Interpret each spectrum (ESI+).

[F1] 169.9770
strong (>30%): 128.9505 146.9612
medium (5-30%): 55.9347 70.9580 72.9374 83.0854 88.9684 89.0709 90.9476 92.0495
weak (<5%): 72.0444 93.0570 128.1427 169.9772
Likely inorganic or metal-containing ion. (p = 0.80). RT 8.5 min.

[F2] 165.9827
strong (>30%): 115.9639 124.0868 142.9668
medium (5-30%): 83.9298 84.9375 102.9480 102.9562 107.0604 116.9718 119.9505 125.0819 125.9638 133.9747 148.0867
Likely inorganic or metal-containing ion. (p = 0.80). RT 8.6 min.

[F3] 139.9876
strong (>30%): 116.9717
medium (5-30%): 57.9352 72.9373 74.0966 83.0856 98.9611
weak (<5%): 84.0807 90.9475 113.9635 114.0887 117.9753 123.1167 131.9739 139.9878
Likely inorganic or metal-containing ion. A better scan would help confirm this. (p = 0.78). RT 8.5 min.

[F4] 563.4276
strong (>30%): 339.2510 [C18H36NaO4+]
medium (5-30%): 283.1878 [C14H28NaO4+] 340.2554 563.4263 [C32H60NaO6+ (precursor)]
weak (<5%): 104.0486 247.1670 294.1694 412.2553
Best ion formula, uncertain: C32H60NaO6+. (p = 0.67). RT 8.6 min.

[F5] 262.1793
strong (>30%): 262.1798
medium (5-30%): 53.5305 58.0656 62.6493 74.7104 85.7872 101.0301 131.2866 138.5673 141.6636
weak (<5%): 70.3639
Ion formula C16H24NO2+; adduct and structure open. A better scan would help confirm this. RT 8.7 min.

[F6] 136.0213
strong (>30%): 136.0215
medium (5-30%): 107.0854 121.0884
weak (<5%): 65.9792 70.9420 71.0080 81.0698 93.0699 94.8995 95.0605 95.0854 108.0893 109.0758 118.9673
Unassigned. RT 8.7 min.

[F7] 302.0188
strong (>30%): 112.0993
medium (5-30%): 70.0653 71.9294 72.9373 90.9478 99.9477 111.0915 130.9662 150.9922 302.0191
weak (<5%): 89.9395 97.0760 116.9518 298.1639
Small ions: 70.0653 C4H8N+. Possible markers: 70.0653 (proline immonium). RT 8.7 min.

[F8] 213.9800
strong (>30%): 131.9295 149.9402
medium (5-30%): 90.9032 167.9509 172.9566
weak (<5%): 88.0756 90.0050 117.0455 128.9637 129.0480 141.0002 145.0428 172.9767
Likely inorganic or metal-containing ion. (p = 0.80). RT 8.3 min.

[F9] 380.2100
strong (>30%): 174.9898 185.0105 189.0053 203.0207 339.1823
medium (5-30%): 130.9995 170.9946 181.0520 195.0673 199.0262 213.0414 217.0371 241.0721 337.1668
Likely metal adduct ion. (p = 0.87). RT 8.4 min.

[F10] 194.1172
strong (>30%): 135.0439 [C8H7O2+ (C3H9N lost)] 194.1173 [C11H16NO2+ (precursor)]
medium (5-30%): 58.0655 [C3H8N+] 111.9683 130.9662 148.9768
weak (<5%): 68.9428 107.0490 [C7H7O+ (C4H9NO lost)] 111.9841 112.9663 129.9789 130.9762 135.1160 136.0470
Ion formula C11H16NO2+; adduct and structure open. A better scan would help confirm this. (p = 0.97). RT 8.8 min.
Candidates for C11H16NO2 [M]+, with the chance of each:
(4-carboxyphenyl)methyl-trimethylazanium, C[N+](C)(C)Cc1ccc(C(=O)O)cc1 (0.47)
not listed (0.53)

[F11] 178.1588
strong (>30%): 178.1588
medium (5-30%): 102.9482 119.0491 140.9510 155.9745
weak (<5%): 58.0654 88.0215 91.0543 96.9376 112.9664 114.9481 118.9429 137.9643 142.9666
Best ion formula, uncertain: C12H20N+. A better scan would help confirm this. RT 8.4 min.

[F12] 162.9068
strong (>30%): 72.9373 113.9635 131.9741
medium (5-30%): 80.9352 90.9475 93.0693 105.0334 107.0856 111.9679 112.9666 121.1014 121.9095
Likely inorganic or metal-containing ion. (p = 0.80). RT 8.7 min.

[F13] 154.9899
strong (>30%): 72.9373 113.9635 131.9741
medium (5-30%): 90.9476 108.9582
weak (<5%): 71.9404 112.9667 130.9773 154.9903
Likely inorganic or metal-containing ion. (p = 0.80). RT 8.3 min.

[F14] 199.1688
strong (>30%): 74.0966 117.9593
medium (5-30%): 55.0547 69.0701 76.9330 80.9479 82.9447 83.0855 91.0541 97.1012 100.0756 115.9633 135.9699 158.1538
Likely formula C12H22O2 ([M+H]+, ion C12H23O2+). Much of the strong signal is not assigned to this ion. RT 8.4 min.

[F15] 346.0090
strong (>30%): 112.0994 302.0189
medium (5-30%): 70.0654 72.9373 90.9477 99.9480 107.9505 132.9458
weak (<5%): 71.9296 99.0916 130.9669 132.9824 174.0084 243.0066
Probably not a sample metabolite as such: iron adduct ion, FeC10H14N2O8+. (p = 0.67). RT 8.7 min.

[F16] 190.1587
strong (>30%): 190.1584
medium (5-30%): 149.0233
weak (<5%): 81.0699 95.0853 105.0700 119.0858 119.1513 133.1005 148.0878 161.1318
Ion formula C13H20N+; adduct and structure open. RT 8.5 min.

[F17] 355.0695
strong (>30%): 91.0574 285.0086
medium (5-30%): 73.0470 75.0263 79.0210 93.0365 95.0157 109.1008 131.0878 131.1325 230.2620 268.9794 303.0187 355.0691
Likely siloxane background ion. (p = 0.95). RT 8.3 min.

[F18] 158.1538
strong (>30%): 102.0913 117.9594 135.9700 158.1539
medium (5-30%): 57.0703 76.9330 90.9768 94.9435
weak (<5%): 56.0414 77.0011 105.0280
Likely formula C9H19NO ([M+H]+, ion C9H20NO+). RT 8.6 min.

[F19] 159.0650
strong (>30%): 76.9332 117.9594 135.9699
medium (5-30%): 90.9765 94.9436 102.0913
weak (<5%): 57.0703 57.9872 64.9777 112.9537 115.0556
Likely inorganic or metal-containing ion. (p = 0.80). RT 8.3 min.

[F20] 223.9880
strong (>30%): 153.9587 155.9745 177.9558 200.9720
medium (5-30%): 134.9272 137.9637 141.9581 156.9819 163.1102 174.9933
Likely inorganic or metal-containing ion. (p = 0.80). RT 8.8 min.

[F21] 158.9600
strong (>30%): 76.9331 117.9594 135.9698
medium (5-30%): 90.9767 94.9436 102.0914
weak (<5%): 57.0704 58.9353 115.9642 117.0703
Likely inorganic or metal-containing ion. (p = 0.80). RT 8.5 min.

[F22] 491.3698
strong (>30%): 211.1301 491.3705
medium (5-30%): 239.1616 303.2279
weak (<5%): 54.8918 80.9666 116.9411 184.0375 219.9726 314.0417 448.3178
No confident match or formula. RT 8.4 min.

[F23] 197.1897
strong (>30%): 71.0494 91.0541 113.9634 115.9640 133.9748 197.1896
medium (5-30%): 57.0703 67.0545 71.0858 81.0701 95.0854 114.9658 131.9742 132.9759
Best ion formula, uncertain: C13H25O+. The call may need more than this one scan. Much of the strong signal is not assigned to this ion. RT 8.5 min.

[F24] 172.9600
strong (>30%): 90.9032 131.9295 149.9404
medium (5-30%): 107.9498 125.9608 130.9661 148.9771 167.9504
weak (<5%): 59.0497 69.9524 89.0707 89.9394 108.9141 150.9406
Likely inorganic or metal-containing ion. (p = 0.80). RT 8.8 min.

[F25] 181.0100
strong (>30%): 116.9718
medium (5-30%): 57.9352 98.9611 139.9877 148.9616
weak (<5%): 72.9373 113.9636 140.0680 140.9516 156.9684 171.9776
Likely inorganic or metal-containing ion. (p = 0.80). RT 8.6 min.

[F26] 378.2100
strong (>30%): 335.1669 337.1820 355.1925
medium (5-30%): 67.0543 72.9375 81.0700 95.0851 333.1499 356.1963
Small ions: 95.0851 C7H11+, 81.0700 C6H9+, 67.0543 C5H7+. RT 8.4 min.

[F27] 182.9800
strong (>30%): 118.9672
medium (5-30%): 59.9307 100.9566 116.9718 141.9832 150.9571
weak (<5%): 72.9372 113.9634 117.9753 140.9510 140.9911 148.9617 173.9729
Likely inorganic or metal-containing ion. (p = 0.80). RT 8.6 min.

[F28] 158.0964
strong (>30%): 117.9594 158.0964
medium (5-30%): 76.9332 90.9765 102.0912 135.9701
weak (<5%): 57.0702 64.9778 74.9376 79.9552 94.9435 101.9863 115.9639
Likely inorganic or metal-containing ion. (p = 0.80). RT 8.4 min.

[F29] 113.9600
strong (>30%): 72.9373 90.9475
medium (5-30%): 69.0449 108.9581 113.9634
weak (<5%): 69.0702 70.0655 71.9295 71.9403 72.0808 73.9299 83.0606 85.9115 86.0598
Likely inorganic or metal-containing ion. (p = 0.80). RT 8.6 min.

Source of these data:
Organism: Homo sapiens
Acquired on: Q Exactive
Run details: extract: methanol-water (4:1); sampling clock time: 23:15; clinical group: sleep deprivation; method: C18 positive mode Q Exactive; material: blood plasma; time: Visit1
Title: ONR Primary - Human-Plasma
Keywords: GNPS, metabolomics, sleep, humans
